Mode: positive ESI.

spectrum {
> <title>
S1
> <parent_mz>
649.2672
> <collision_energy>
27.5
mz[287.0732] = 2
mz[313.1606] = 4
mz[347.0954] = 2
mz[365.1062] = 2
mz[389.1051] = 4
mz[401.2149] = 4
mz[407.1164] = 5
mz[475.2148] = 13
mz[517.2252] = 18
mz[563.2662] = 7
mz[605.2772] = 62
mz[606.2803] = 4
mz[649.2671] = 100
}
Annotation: Mass differences fit CO2 to 605.2772, C3H2O3 to 563.2662, C5H8O4 to 517.2252.

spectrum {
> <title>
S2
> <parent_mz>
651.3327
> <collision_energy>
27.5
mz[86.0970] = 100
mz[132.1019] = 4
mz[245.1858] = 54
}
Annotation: Fragments with one fitting formula: 86.0970 C5H12N+. Often a marker: 86.0970 (leucine or isoleucine immonium); isomers are possible. Candidate ion formulas, none certain: C29H51N2O14+, score 0.12.

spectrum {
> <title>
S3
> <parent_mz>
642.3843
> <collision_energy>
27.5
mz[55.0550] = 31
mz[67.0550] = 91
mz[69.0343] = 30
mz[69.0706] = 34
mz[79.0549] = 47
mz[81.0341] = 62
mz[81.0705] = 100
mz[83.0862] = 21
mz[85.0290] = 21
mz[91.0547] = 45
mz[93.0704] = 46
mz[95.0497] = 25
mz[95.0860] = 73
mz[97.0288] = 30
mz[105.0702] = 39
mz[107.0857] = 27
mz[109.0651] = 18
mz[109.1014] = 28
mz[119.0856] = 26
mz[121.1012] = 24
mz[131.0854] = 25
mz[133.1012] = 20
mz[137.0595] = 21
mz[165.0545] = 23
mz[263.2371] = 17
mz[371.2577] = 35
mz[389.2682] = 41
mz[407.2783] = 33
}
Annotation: Tentative composition C33H56NO11+. This spectrum alone may not be enough to confirm it.
Assigned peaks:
389.2682 C24H37O4+
371.2577 C24H35O3+
263.2371 C18H31O+
165.0545 C9H9O3+
137.0595 C8H9O2+
133.1012 C10H13+
131.0854 C10H11+
121.1012 C9H13+
119.0856 C9H11+
109.1014 C8H13+
109.0651 C7H9O+
107.0857 C8H11+
105.0702 C8H9+
97.0288 C5H5O2+
95.0860 C7H11+
95.0497 C6H7O+
93.0704 C7H9+
91.0547 C7H7+
85.0290 C4H5O2+
83.0862 C6H11+
81.0705 C6H9+
81.0341 C5H5O+
79.0549 C6H7+
69.0706 C5H9+
69.0343 C4H5O+
67.0550 C5H7+
55.0550 C4H7+

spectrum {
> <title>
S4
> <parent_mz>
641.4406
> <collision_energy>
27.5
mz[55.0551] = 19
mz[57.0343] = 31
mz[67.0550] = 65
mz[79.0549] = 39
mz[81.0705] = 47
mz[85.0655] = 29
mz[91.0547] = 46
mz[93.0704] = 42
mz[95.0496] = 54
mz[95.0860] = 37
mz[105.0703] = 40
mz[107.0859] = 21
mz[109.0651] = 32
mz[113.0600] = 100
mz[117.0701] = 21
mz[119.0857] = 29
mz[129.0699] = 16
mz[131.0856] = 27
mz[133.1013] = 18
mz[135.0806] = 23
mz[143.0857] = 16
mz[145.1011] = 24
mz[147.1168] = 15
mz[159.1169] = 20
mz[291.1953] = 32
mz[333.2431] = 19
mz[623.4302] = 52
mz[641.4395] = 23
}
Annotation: Mass differences fit H2O to 623.4302. Fragments with one fitting formula: 159.1169 C12H15+, 147.1168 C11H15+, 145.1011 C11H13+, 143.0857 C11H11+, 135.0806 C9H11O+, 133.1013 C10H13+, 131.0856 C10H11+, 129.0699 C10H9+, 119.0857 C9H11+, 117.0701 C9H9+, 113.0600 C6H9O2+, 109.0651 C7H9O+, 107.0859 C8H11+, 105.0703 C8H9+, 95.0860 C7H11+, 95.0496 C6H7O+, 93.0704 C7H9+, 91.0547 C7H7+, 85.0655 C5H9O+, 81.0705 C6H9+, 79.0549 C6H7+. Often a marker: 91.0547 (benzyl or tropylium); isomers are possible.

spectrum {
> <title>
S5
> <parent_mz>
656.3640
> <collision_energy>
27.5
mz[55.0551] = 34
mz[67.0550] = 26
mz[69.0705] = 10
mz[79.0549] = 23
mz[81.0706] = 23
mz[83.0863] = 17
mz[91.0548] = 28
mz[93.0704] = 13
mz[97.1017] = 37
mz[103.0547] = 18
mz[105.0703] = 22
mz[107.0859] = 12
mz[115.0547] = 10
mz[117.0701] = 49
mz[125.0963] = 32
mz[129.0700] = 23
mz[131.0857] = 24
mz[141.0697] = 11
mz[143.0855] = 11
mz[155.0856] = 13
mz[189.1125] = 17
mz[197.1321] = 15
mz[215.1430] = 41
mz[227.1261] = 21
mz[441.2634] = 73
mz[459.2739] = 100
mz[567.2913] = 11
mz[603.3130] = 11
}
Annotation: C33H54NO12+; most likely C33H50O12 as [M+NH4]+. No structure assigned.
Assigned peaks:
459.2739 C27H39O6+
215.1430 C15H19O+
197.1321 C15H17+
189.1125 C9H17O4+
155.0856 C12H11+
143.0855 C11H11+
141.0697 C11H9+
131.0857 C10H11+
129.0700 C10H9+
125.0963 C8H13O+
117.0701 C9H9+
115.0547 C9H7+
107.0859 C8H11+
105.0703 C8H9+
103.0547 C8H7+
97.1017 C7H13+
93.0704 C7H9+
91.0548 C7H7+
83.0863 C6H11+
81.0706 C6H9+
79.0549 C6H7+
69.0705 C5H9+
67.0550 C5H7+
55.0551 C4H7+

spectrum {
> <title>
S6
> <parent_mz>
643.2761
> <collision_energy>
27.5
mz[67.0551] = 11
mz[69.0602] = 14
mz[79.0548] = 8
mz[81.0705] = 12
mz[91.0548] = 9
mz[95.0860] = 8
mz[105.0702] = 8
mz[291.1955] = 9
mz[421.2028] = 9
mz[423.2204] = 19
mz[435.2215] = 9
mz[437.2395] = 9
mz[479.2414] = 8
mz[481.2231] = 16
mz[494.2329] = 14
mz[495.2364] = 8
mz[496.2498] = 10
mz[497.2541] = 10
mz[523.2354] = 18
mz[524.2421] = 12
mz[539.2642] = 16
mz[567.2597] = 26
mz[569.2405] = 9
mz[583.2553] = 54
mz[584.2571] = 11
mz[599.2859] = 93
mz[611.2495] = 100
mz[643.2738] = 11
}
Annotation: Tentative composition C35H39N4O8+. This spectrum alone may not be enough to confirm it.
Assigned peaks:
643.2738 precursor
611.2495 C34H35N4O7+
599.2859 C34H39N4O6+
583.2553 C33H35N4O6+
569.2405 C32H33N4O6+
567.2597 C33H35N4O5+
523.2354 C31H31N4O4+
496.2498 C32H34NO4+
494.2329 C32H32NO4+
423.2204 C29H29NO2+•
291.1955 C18H27O3+
105.0702 C8H9+
95.0860 C7H11+
91.0548 C7H7+
81.0705 C6H9+
79.0548 C6H7+
67.0551 C5H7+

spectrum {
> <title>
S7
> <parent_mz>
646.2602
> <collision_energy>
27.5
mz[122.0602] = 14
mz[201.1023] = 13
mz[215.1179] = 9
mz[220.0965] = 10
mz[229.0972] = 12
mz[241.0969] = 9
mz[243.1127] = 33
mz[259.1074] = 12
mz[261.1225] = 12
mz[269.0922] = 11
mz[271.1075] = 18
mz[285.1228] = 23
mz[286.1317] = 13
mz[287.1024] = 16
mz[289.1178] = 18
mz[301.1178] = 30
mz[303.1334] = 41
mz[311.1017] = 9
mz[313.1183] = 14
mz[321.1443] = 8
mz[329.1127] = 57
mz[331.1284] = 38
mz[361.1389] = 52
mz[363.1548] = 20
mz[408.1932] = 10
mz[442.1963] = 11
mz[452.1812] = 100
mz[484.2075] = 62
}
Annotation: Mass differences fit C6H10O5 to 484.2075. Fragments with one fitting formula: 122.0602 C7H8NO+. Candidate ion formulas, none certain: C31H40N3O12+, score 0.11.

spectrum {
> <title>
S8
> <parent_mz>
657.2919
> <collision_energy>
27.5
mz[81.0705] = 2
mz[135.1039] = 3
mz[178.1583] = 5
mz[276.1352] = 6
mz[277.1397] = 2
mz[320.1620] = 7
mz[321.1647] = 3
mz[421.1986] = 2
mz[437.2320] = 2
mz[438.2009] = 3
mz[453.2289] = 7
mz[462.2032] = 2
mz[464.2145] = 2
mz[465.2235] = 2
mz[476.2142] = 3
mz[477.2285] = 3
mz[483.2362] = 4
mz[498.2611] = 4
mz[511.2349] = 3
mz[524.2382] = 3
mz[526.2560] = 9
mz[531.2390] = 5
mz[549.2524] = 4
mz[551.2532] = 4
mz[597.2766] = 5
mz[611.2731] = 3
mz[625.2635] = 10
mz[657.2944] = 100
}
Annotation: Tentative composition C36H41N4O8+. Likely class: Tetrapyrroles and derivatives.
Assigned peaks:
657.2944 precursor
551.2532 C34H35N2O5+
549.2524 C35H35NO5+•
526.2560 C28H36N3O7+
524.2382 C28H34N3O7+
511.2349 C30H31N4O4+
498.2611 C27H36N3O6+
483.2362 C26H33N3O6+•
476.2142 C34H26N3+
462.2032 C26H28N3O5+
438.2009 C21H30N2O8+•
437.2320 C27H33O5+
421.1986 C21H29N2O7+
276.1352 C14H18N3O3+
178.1583 C12H20N+
135.1039 C9H13N+•
81.0705 C6H9+

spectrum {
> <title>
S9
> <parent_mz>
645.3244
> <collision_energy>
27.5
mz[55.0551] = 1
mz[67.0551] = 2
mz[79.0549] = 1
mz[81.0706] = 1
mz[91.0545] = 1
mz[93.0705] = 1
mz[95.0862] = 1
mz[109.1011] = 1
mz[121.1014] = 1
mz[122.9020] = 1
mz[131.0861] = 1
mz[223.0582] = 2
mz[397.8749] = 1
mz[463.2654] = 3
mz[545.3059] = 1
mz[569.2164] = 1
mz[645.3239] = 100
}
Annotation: Tentative composition C33H50NaO11+.
Assigned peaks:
645.3239 precursor
223.0582 C9H12NaO5+
131.0861 C10H11+
121.1014 C9H13+
109.1011 C8H13+
95.0862 C7H11+
93.0705 C7H9+
91.0545 C7H7+
81.0706 C6H9+
79.0549 C6H7+
67.0551 C5H7+
55.0551 C4H7+

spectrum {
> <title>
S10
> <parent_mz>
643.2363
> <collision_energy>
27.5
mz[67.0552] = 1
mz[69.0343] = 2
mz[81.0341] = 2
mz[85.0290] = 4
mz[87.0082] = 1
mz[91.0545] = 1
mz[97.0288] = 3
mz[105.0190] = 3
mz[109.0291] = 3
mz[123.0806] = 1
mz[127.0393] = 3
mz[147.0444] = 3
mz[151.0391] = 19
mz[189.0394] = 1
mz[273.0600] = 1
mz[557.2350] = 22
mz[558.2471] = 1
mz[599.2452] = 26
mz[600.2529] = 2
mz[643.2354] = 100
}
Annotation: Tentative composition C31H40NaO13+.
Assigned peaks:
643.2354 precursor
599.2452 C30H40NaO11+
557.2350 C28H38NaO10+
273.0600 C11H13O8+
151.0391 C8H7O3+
147.0444 C9H7O2+
127.0393 C6H7O3+
123.0806 C8H11O+
109.0291 C6H5O2+
105.0190 C3H5O4+
97.0288 C5H5O2+
91.0545 C7H7+
87.0082 C3H3O3+
85.0290 C4H5O2+
81.0341 C5H5O+
69.0343 C4H5O+

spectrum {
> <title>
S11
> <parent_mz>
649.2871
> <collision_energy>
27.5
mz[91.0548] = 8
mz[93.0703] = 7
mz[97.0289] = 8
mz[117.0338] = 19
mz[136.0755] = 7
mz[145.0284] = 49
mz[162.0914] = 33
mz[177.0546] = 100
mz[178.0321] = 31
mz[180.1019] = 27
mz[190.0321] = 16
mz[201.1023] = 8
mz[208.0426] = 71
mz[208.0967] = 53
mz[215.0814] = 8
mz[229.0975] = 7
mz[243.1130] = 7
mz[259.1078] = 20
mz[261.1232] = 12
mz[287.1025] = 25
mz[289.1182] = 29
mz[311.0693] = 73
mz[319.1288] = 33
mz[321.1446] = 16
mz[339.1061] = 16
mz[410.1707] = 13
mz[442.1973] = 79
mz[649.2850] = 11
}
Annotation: Fragments with one fitting formula: 136.0755 C8H10NO+, 97.0289 C5H5O2+, 93.0703 C7H9+, 91.0548 C7H7+.

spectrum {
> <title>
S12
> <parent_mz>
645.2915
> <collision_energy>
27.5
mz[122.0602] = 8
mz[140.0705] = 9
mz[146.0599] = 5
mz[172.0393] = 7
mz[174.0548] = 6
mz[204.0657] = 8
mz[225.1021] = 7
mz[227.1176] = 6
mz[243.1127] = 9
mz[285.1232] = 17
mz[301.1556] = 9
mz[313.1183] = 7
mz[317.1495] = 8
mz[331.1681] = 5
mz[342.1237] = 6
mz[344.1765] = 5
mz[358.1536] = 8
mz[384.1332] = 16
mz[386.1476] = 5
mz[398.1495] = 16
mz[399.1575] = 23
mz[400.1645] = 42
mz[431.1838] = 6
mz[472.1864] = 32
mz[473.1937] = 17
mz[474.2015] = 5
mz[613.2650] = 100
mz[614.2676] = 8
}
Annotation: Mass differences fit CH4O to 613.2650. Fragments with one fitting formula: 146.0599 C9H8NO+, 140.0705 C7H10NO2+, 122.0602 C7H8NO+.

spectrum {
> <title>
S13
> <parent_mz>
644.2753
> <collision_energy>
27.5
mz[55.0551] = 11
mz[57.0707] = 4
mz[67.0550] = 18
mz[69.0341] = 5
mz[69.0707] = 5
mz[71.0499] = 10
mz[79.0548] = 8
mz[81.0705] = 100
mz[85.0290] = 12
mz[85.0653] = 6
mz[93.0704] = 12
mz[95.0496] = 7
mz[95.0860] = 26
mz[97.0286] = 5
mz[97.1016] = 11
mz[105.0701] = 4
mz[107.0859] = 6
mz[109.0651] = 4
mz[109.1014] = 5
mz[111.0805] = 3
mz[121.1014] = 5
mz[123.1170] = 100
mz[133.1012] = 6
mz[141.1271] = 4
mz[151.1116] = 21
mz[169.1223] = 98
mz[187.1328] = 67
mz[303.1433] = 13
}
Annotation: Candidate ion formulas, none certain: C26H46NO17+, score 0.73. Assuming C26H46NO17+: assigned ions: 303.1433 C14H23O7+, 187.1328 C10H19O3+, 169.1223 C10H17O2+, 151.1116 C10H15O+, 141.1271 C9H17O+, 133.1012 C10H13+, 123.1170 C9H15+, 121.1014 C9H13+, 109.1014 C8H13+, 109.0651 C7H9O+, 107.0859 C8H11+, 97.1016 C7H13+, 97.0286 C5H5O2+, 95.0860 C7H11+, 95.0496 C6H7O+, 93.0704 C7H9+, 85.0653 C5H9O+, 85.0290 C4H5O2+, 81.0705 C6H9+, 79.0548 C6H7+, 71.0499 C4H7O+, 69.0707 C5H9+, 69.0341 C4H5O+, 67.0550 C5H7+, 57.0707 C4H9+, 55.0551 C4H7+.

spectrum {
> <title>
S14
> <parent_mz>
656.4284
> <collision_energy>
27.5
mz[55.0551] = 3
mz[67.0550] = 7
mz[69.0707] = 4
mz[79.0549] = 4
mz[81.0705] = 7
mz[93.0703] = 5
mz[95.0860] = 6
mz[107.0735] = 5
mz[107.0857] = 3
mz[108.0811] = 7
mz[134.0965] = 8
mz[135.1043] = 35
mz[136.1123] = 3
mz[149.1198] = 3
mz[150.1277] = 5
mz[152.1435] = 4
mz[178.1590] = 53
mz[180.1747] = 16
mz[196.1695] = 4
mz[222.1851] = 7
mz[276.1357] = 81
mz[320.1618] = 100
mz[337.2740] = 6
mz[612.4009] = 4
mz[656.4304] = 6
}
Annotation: Fragments with one fitting formula: 134.0965 C9H12N+, 108.0811 C7H10N+, 95.0860 C7H11+, 93.0703 C7H9+, 81.0705 C6H9+. Candidate ion formulas, none certain: C35H63NO8P+, score 0.49.

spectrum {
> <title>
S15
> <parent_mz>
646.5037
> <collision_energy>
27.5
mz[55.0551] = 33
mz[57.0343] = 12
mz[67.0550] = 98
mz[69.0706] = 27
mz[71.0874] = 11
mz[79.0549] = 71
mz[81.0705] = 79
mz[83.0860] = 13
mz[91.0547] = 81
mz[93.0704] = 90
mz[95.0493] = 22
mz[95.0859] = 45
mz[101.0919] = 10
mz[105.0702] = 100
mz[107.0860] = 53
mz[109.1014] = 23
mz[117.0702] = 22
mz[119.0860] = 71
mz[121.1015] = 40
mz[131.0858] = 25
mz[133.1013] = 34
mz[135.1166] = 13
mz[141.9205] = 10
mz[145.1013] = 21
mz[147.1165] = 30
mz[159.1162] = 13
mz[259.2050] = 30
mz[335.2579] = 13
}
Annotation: Tentative composition C39H68NO6+.
Assigned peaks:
335.2579 C21H35O3+
159.1162 C12H15+
147.1165 C11H15+
145.1013 C11H13+
135.1166 C10H15+
133.1013 C10H13+
131.0858 C10H11+
121.1015 C9H13+
119.0860 C9H11+
117.0702 C9H9+
109.1014 C8H13+
107.0860 C8H11+
105.0702 C8H9+
95.0859 C7H11+
95.0493 C6H7O+
93.0704 C7H9+
91.0547 C7H7+
83.0860 C6H11+
81.0705 C6H9+
79.0549 C6H7+
69.0706 C5H9+
67.0550 C5H7+
57.0343 C3H5O+
55.0551 C4H7+

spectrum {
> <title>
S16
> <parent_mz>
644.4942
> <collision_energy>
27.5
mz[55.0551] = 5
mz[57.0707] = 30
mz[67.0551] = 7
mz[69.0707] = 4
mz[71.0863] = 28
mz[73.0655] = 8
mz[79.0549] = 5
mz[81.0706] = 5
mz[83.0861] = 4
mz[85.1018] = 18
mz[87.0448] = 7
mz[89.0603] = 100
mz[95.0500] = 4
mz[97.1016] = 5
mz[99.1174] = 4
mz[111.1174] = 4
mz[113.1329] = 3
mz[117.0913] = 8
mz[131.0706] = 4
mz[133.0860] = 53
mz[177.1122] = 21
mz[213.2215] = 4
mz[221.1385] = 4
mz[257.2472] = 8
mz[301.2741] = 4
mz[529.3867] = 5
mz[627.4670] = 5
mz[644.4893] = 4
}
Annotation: Tentatively CCCCCCCCCCCCOCCOCCOCCOCCOCCOCCOCCOCCOCCOCCO or a related isomer (C32H66O11, [M+NH4]+).
Possible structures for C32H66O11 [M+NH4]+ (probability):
CCCCCCCCCCCCOCCOCCOCCOCCOCCOCCOCCOCCOCCOCCO, p=0.52
something else, p=0.48
Assigned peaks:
644.4893 precursor
627.4670 C32H67O11+
301.2741 C18H37O3+
257.2472 C16H33O2+
221.1385 C10H21O5+
177.1122 C8H17O4+
133.0860 C6H13O3+
131.0706 C6H11O3+
117.0913 C6H13O2+
97.1016 C7H13+
89.0603 C4H9O2+
87.0448 C4H7O2+
85.1018 C6H13+
81.0706 C6H9+
79.0549 C6H7+
73.0655 C4H9O+
71.0863 C5H11+
69.0707 C5H9+
67.0551 C5H7+
57.0707 C4H9+
55.0551 C4H7+

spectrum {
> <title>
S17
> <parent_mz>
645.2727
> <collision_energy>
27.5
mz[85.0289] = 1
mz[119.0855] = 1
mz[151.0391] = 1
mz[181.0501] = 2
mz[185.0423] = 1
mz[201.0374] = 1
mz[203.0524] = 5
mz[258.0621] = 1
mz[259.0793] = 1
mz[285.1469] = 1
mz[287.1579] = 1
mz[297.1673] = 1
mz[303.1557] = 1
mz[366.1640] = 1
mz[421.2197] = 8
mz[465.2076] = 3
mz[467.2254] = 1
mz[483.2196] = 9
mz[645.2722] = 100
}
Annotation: Tentative composition C28H46NaO15+.
Assigned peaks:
645.2722 precursor
483.2196 C22H36NaO10+
467.2254 C22H36NaO9+
421.2197 C21H34NaO7+
297.1673 C14H26NaO5+
285.1469 C16H22NaO3+
259.0793 C9H16NaO7+
203.0524 C6H12NaO6+
201.0374 C6H10NaO6+
185.0423 C6H10NaO5+
181.0501 C9H9O4+
151.0391 C8H7O3+
119.0855 C9H11+
85.0289 C4H5O2+

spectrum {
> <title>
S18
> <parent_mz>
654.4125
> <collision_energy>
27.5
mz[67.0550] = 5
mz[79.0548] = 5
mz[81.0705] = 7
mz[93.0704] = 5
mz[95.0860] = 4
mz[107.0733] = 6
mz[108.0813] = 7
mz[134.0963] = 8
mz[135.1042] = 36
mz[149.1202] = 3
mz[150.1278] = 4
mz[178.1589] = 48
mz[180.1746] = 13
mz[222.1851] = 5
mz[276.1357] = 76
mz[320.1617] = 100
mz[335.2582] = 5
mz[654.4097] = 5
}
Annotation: Fragments with one fitting formula: 134.0963 C9H12N+, 108.0813 C7H10N+, 93.0704 C7H9+, 81.0705 C6H9+. Candidate ion formulas, none certain: C35H61NO8P+, score 0.32.

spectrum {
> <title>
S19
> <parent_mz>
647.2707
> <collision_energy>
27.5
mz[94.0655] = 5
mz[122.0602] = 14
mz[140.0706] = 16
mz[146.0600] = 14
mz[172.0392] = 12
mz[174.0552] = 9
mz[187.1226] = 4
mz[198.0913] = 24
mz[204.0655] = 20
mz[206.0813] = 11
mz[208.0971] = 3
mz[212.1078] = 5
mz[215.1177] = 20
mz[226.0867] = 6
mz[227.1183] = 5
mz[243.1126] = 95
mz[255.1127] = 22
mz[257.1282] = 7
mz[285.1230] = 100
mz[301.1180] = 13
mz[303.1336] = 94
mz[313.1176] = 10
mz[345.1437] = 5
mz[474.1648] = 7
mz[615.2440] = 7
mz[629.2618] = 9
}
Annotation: Tentative composition C34H39N4O9+.
Assigned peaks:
629.2618 C34H37N4O8+
615.2440 C33H35N4O8+
303.1336 C16H19N2O4+
301.1180 C16H17N2O4+
285.1230 C16H17N2O3+
257.1282 C15H17N2O2+
255.1127 C15H15N2O2+
243.1126 C14H15N2O2+
227.1183 C14H15N2O+
226.0867 C14H12NO2+
215.1177 C13H15N2O+
212.1078 C14H14NO+
206.0813 C11H12NO3+
204.0655 C11H10NO3+
198.0913 C13H12NO+
187.1226 C12H15N2+
174.0552 C10H8NO2+
172.0392 C10H6NO2+
146.0600 C9H8NO+
140.0706 C7H10NO2+
122.0602 C7H8NO+
94.0655 C6H8N+

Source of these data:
Study organism: Leonurus japonicus
Mass spectrometer: Q Exactive
Project: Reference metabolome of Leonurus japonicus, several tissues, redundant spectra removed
